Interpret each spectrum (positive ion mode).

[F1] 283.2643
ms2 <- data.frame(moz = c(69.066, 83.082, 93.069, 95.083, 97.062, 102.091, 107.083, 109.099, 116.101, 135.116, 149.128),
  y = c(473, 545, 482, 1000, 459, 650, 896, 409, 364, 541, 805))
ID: Best ion formula, uncertain: C18H35O2+. Some main peaks are unassigned, so the spectrum may be mixed. Eluted at 8.5 min.

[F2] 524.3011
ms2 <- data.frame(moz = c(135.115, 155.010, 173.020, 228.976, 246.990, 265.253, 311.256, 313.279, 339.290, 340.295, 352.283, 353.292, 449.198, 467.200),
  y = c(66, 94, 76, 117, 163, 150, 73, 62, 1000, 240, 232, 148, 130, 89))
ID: A weak lead: LPS 18:1, C24H46NO9P, [M+H]+. Confidence 0.63. Eluted at 6.6 min.
Fragment ions: 352.283: C21H38NO3+ | 339.290: C21H39O3+ | 311.256: C19H35O3+ | 265.253: C18H33O+ | 173.020: C3H10O6P+ | 155.010: C3H8O5P+

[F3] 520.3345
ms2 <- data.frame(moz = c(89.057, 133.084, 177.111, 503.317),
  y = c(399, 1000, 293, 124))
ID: The ion is C22H50NO12+. This scan alone may not settle the call. Some main peaks are unassigned, so the spectrum may be mixed. Eluted at 3.2 min.

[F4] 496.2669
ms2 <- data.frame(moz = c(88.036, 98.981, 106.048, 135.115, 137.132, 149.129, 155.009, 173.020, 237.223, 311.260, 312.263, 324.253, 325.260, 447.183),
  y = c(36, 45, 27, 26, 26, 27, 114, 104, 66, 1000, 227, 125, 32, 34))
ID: A weak lead: LPS 16:1, C22H42NO9P, [M+H]+. Confidence 0.65. Eluted at 6.0 min.
Fragment ions: 324.253: C19H34NO3+ | 311.260: C19H35O3+ | 173.020: C3H10O6P+ | 155.009: C3H8O5P+

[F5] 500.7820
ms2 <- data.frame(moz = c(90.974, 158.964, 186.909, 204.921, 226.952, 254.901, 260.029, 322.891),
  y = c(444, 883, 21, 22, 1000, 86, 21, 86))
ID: Likely inorganic or metal-containing ion. Confidence 0.65. Eluted at 0.2 min.

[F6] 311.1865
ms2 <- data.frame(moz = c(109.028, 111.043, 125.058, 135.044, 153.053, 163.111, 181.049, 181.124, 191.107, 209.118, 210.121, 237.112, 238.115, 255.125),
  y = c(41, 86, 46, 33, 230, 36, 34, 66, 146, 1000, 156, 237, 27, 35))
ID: Best ion formula, uncertain: C17H27O5+. This scan alone may not settle the call. Confidence 0.71. Eluted at 5.4 min.
Fragment ions: 237.112: C13H17O4+ loss of C4H10O | 209.118: C12H17O3+ | 191.107: C12H15O2+ | 109.028: C6H5O2+

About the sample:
Organism: Leptospira
MS platform: maXis
Medium: medium with vitamin B12
Method: C18 LC-MS/MS positive mode, maXis
Strain: V10
Dataset: Leptospira-media-test
Keywords: Leptospira media
